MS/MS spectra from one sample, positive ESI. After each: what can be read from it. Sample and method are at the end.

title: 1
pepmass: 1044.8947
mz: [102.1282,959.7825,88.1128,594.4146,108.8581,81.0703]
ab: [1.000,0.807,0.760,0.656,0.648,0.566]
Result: Best ion formula, uncertain: C68H118NO6+. This scan alone may not settle the call. Estimated probability 0.79. Observed at 973 s. CE 40.
Fragment ions: 81.0703 C6H9+; 594.4146 C37H56NO5+

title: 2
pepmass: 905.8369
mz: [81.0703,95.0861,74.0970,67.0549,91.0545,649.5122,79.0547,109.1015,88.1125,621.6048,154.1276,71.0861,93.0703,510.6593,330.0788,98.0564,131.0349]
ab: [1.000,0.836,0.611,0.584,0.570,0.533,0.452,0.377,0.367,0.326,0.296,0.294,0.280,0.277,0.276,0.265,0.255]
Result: The ion is C57H110NO6+. Class: Glycerolipids. The selected precursor is its M+1 isotope peak. Estimated probability 0.91. Observed at 974 s. CE 40.

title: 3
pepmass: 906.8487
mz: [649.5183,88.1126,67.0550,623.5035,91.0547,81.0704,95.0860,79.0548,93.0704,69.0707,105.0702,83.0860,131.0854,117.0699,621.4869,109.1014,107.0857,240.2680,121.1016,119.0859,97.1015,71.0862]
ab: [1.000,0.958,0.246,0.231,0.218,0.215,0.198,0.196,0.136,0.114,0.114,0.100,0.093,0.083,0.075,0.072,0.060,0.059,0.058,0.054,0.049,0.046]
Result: The ion is C57H112NO6+. This scan alone may not settle the call. Estimated probability 0.91. The spectrum may be mixed. Observed at 975 s. CE 40.
Fragment ions: 67.0550 C5H7+; 69.0707 C5H9+; 71.0862 C5H11+; 79.0548 C6H7+; 81.0704 C6H9+; 83.0860 C6H11+; 91.0547 C7H7+; 93.0704 C7H9+; 95.0860 C7H11+; 97.1015 C7H13+; 105.0702 C8H9+; 107.0857 C8H11+; 109.1014 C8H13+; 117.0699 C9H9+; 119.0859 C9H11+; 121.1016 C9H13+; 131.0854 C10H11+; 240.2680 C16H34N+

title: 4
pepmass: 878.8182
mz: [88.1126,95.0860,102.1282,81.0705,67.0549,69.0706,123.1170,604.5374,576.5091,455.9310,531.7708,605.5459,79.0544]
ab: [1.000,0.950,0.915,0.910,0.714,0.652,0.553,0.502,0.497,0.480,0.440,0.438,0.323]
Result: Best ion formula, uncertain: C55H108NO6+. Estimated probability 0.85. Observed at 975 s. CE 40.
Fragment ions: 67.0549 C5H7+; 69.0706 C5H9+; 79.0544 C6H7+; 81.0705 C6H9+; 95.0860 C7H11+; 123.1170 C9H15+

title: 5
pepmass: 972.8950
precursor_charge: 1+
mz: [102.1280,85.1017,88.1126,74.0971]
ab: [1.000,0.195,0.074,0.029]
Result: Best ion formula, uncertain: C62H118NO6+. Class: Glycerolipids. Estimated probability 0.83. Observed at 975 s. CE 40.
Fragment ions: 85.1017 C6H13+

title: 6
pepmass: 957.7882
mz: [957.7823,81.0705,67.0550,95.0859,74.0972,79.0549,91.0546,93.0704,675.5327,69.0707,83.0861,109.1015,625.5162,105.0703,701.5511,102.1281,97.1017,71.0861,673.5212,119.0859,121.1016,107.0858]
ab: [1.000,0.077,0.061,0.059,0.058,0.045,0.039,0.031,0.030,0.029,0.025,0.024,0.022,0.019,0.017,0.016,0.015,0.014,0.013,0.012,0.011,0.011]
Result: By mass alone: 121.1016 C9H13+, 119.0859 C9H11+, 109.1015 C8H13+, 107.0858 C8H11+, 105.0703 C8H9+, 102.1281 C6H16N+, 97.1017 C7H13+, 95.0859 C7H11+, 93.0704 C7H9+, 91.0546 C7H7+, 83.0861 C6H11+, 81.0705 C6H9+, 79.0549 C6H7+, 74.0972 C4H12N+, 71.0861 C5H11+, 69.0707 C5H9+, 67.0550 C5H7+. Often a marker: 91.0546 (benzyl or tropylium); isomers are possible. The spectrum may be mixed. Observed at 975 s. CE 40.

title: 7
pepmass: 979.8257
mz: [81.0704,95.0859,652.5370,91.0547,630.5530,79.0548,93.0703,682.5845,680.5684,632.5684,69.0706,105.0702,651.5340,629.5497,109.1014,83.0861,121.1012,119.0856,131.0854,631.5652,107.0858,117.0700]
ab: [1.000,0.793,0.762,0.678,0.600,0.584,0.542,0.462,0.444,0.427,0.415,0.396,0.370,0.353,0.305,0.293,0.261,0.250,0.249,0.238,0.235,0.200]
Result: By mass alone: 131.0854 C10H11+, 121.1012 C9H13+, 119.0856 C9H11+, 117.0700 C9H9+, 109.1014 C8H13+, 107.0858 C8H11+, 105.0702 C8H9+, 95.0859 C7H11+, 93.0703 C7H9+, 91.0547 C7H7+, 83.0861 C6H11+, 81.0704 C6H9+, 79.0548 C6H7+, 69.0706 C5H9+. Often a marker: 91.0547 (benzyl or tropylium); isomers are possible. The spectrum may be mixed. Observed at 975 s. CE 40.

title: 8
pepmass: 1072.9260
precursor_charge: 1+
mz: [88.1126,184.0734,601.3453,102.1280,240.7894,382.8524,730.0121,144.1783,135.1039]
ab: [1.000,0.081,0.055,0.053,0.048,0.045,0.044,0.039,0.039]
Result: By mass alone: 102.1280 C6H16N+, 88.1126 C5H14N+. Observed at 975 s. CE 40.

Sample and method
Sample origin: Mus musculus
Mass spectrometer: Thermo Q Exactive Plus Orbitrap
Study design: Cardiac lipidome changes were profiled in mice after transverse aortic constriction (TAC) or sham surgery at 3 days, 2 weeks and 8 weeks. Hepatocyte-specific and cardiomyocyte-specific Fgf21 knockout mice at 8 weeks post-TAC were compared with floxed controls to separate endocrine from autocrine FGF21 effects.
Sample: treatment: sham surgery (control); genotype: Fgf21 floxed control (wild type); material: heart; time: 3 days post-surgery; method: positive ion mode, reversed phase C18
Title: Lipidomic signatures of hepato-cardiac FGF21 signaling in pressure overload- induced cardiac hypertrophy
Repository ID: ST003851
